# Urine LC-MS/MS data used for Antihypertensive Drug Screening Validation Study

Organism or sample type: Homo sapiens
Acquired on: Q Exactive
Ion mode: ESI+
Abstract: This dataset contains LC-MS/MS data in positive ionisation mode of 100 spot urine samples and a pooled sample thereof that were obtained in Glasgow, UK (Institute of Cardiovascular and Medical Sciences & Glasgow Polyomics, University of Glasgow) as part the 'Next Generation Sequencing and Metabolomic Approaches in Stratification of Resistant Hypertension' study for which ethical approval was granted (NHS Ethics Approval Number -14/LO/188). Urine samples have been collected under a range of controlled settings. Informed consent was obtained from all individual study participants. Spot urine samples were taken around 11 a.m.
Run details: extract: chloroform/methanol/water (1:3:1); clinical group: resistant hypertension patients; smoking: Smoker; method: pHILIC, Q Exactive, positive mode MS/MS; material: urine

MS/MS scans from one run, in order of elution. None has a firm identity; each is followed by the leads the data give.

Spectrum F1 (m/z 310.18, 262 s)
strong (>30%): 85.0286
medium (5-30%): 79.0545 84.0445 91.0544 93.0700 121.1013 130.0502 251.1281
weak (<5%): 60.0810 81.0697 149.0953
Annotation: By mass alone: 121.1013 C9H13+, 93.0700 C7H9+, 91.0544 C7H7+, 85.0286 C4H5O2+, 84.0445 C4H6NO+, 79.0545 C6H7+. Often a marker: 85.0286 (the acylcarnitine marker); isomers are possible.

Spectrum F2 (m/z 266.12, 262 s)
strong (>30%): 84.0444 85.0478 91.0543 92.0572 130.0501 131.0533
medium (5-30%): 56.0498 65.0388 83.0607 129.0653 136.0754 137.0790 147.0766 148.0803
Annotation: By mass alone: 136.0754 C8H10NO+, 91.0543 C7H7+, 84.0444 C4H6NO+, 65.0388 C5H5+, 56.0498 C3H6N+. Often a marker: 91.0543 (benzyl or tropylium), 84.0444 (glutamate or glutamine fragment); isomers are possible.

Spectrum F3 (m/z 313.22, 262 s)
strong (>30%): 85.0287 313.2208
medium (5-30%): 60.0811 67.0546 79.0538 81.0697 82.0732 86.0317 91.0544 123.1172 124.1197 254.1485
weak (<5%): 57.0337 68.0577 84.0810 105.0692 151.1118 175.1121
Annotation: By mass alone: 123.1172 C9H15+, 91.0544 C7H7+, 85.0287 C4H5O2+, 81.0697 C6H9+, 79.0538 C6H7+, 67.0546 C5H7+, 60.0811 C3H10N+. Often a marker: 85.0287 (the acylcarnitine marker); isomers are possible.

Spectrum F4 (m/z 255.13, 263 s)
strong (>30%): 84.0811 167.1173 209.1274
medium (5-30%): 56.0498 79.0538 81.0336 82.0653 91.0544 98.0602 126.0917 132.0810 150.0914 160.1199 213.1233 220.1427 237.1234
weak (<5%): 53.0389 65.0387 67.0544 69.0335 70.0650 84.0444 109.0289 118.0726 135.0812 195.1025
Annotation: By mass alone: 126.0917 C7H12NO+, 98.0602 C5H8NO+, 84.0811 C5H10N+, 82.0653 C5H8N+, 56.0498 C3H6N+. Often a marker: 84.0811 (lysine or pipecolate immonium); isomers are possible.

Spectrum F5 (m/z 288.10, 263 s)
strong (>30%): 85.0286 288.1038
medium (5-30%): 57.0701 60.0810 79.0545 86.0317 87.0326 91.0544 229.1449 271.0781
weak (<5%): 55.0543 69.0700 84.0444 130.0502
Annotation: By mass alone: 91.0544 C7H7+, 85.0286 C4H5O2+, 79.0545 C6H7+, 60.0810 C3H10N+, 57.0701 C4H9+. Often a marker: 85.0286 (the acylcarnitine marker); isomers are possible.

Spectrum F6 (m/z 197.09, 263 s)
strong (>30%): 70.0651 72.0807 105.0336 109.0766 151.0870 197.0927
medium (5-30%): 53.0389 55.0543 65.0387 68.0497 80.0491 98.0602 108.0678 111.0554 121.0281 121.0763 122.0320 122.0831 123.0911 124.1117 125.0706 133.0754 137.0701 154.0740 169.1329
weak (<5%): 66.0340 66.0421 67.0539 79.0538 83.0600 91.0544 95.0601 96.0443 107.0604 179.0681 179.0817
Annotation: By mass alone: 125.0706 C6H9N2O+, 121.0281 C7H5O2+, 98.0602 C5H8NO+, 80.0491 C5H6N+, 72.0807 C4H10N+, 70.0651 C4H8N+, 68.0497 C4H6N+, 55.0543 C4H7+, 53.0389 C4H5+. Often a marker: 70.0651 (proline immonium); isomers are possible.

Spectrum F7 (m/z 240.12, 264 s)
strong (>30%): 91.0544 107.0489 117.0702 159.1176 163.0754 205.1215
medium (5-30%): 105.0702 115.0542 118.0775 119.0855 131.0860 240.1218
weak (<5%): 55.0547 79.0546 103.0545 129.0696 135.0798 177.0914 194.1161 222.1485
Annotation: No annotation.

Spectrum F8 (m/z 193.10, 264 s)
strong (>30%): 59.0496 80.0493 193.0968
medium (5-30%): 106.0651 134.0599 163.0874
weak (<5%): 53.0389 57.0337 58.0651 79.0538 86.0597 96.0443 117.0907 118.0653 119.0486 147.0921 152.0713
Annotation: By mass alone: 117.0907 C6H13O2+, 86.0597 C4H8NO+, 59.0496 C3H7O+.

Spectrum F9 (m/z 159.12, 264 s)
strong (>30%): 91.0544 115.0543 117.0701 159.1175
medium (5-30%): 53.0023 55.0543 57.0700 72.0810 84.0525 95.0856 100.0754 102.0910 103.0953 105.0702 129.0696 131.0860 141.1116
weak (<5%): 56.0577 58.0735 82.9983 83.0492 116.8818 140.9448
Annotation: By mass alone: 57.0700 C4H9+, 55.0543 C4H7+.

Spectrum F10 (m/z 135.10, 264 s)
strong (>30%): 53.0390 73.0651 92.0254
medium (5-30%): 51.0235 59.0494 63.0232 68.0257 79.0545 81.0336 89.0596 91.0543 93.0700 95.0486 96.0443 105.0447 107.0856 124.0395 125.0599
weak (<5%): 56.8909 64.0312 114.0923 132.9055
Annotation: By mass alone: 89.0596 C4H9O2+, 73.0651 C4H9O+, 59.0494 C3H7O+.

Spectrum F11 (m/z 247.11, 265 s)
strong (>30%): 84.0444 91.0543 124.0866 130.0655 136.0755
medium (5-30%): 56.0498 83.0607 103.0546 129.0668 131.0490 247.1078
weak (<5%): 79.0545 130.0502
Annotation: By mass alone: 130.0655 C9H8N+, 103.0546 C8H7+, 91.0543 C7H7+, 84.0444 C4H6NO+, 83.0607 C4H7N2+, 56.0498 C3H6N+. Often a marker: 130.0655 (indole methylene), 91.0543 (benzyl or tropylium), 84.0444 (glutamate or glutamine fragment); isomers are possible.

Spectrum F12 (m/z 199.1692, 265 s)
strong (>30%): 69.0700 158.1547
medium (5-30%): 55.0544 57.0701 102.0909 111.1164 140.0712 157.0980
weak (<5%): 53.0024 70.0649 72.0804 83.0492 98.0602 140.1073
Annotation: By mass alone: 111.1164 C8H15+, 69.0700 C5H9+, 57.0701 C4H9+, 55.0544 C4H7+.

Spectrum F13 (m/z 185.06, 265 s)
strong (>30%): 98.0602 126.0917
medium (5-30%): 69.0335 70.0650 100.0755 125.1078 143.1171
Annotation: Likely siloxane background ion. A better scan would help confirm this. Confidence 0.93.

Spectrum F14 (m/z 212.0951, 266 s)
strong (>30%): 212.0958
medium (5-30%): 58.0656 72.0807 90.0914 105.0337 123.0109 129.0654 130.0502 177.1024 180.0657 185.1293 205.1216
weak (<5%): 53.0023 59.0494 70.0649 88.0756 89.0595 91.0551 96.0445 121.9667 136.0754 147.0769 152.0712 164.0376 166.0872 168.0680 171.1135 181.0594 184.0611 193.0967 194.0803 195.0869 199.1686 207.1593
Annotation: By mass alone: 90.0914 C4H12NO+, 89.0595 C4H9O2+, 88.0756 C4H10NO+, 72.0807 C4H10N+, 70.0649 C4H8N+, 59.0494 C3H7O+.

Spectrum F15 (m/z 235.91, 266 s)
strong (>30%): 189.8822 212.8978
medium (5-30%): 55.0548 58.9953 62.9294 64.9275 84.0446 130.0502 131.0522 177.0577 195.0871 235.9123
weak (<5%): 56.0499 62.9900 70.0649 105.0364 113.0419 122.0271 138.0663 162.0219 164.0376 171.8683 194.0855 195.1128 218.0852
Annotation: Likely inorganic or metal-containing ion. A better scan would help confirm this. Confidence 0.78.
